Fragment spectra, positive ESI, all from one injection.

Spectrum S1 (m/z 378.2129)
strong (>30%): 136.062 [C5H6N5+] 378.214 [C18H28N5O4+ (precursor)]
medium (5-30%): 81.071 [C6H9+] 137.025 152.058 193.141 310.206
weak (<5%): 79.055 102.092 [C5H12NO+] 123.118 [C9H15+] 193.124
Annotation: Ion formula probably C18H28N5O4+. Retention 176 s.
Chance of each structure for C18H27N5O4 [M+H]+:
COC(=O)CCCCCCCC1OC(n2cnc3c(N)ncnc32)CC1O (in silico): 0.13
none of these: 0.87

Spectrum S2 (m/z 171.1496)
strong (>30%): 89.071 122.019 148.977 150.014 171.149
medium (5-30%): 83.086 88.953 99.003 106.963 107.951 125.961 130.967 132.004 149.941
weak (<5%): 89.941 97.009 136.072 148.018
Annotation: Ion formula probably C9H19N2O+. This spectrum alone may not be enough to confirm it. Much of the strong signal is not assigned to this ion. Retention 177 s.

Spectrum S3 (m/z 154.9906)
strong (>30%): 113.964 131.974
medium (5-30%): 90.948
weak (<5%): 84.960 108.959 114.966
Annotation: Reads as inorganic or metal-containing ion. Retention 177 s.

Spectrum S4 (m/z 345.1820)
strong (>30%): 281.128 [C17H17N2O2+] 313.154 [C18H21N2O3+]
medium (5-30%): 224.094 237.102 252.126 [C16H16N2O+•] 253.134 [C16H17N2O+] 254.139 282.132 314.157
weak (<5%): 225.104 249.106 281.085 313.121
Annotation: C19H25N2O4+; most likely C19H24N2O4 as [M+H]+. No structure assigned. Retention 178 s.

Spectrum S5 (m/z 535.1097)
strong (>30%): 287.055 [C15H11O6+]
medium (5-30%): 85.029 [C4H5O2+] 109.029 [C6H5O2+] 127.039 [C6H7O3+] 163.039 [C9H7O3+] 287.026 [C7H11O12+] 288.058
weak (<5%): 81.034 97.029 [C5H5O2+] 194.048 287.010
Annotation: Tentatively UNII-Y21Y84KXUM, O=C(O)CC(=O)OCC1OC(Oc2c(-c3ccc(O)cc3)oc3cc(O)cc(O)c3c2=O)C(O)C(O)C1O or a related isomer (C24H22O14, [M+H]+). Likely class: Flavonoids. Retention 178 s.
Chance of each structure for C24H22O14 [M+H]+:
UNII-Y21Y84KXUM, O=C(O)CC(=O)OCC1OC(Oc2c(-c3ccc(O)cc3)oc3cc(O)cc(O)c3c2=O)C(O)C(O)C1O: 0.67
none of these: 0.33

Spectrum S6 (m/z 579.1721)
strong (>30%): 166.050 283.060 [C16H11O5+] 351.088 [C20H15O6+] 379.082 397.092 [C21H17O8+] 415.103 [C21H19O9+]
medium (5-30%): 85.029 [C4H5O2+] 89.061 [C4H9O2+] 138.055 271.064 284.069 [C16H12O5+•] 295.064 313.075 323.096 [C12H19O10+] 380.084 398.104 416.113 [C21H20O9+•] 433.111 [C21H21O10+]
Annotation: Composition C27H31O14+; not identified further. Retention 178 s.

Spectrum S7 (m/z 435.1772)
strong (>30%): 75.044 [C3H7O2+] 93.055 [C3H9O3+] 132.044 [C8H6NO+] 149.024 [C8H5O3+] 365.167
medium (5-30%): 89.060 [C4H9O2+] 133.087 149.135 150.057 171.031 182.143 184.076 [C12H10NO+] 195.141 213.152 [C15H19N+•] 232.137 269.096 [C20H13O+] 333.136 418.172
Annotation: C21H27N2O8+; most likely C21H26N2O8 as [M+H]+. No structure assigned. Likely class: Benzene and substituted derivatives. A better scan would help confirm this. Retention 178 s.
Chance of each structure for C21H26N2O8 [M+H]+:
O=C(Nc1ccc(Cc2ccc(NC(=O)OCC(O)CO)cc2)cc1)OCC(O)CO (in silico): 0.15
none of these: 0.85

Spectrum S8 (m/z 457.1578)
strong (>30%): 109.101 [C8H13+] 119.087 135.117 [C10H15+] 175.151 193.159 [C13H21O+] 211.169 [C13H23O2+] 457.158 [C21H26N2NaO8+ (precursor)]
medium (5-30%): 81.071 [C6H9+] 95.086 [C7H11+] 107.086 [C8H11+] 121.102 123.081 [C8H11O+] 123.118 133.103 137.098 149.134 151.149 [C11H19+] 232.071 [C11H13NaO4+•]
Annotation: Ion formula probably C21H26N2NaO8+. Another ion of the same compound would help confirm this. Retention 179 s.

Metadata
Organism or sample type: Zea mays
MS platform: Q-Exactive
Preparation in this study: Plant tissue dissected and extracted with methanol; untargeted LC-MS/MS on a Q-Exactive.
This injection: treatment: untreated control; material: corn plant tissue; extract: methanol
Data set: Corn-Bacillus Interaction V
Tags: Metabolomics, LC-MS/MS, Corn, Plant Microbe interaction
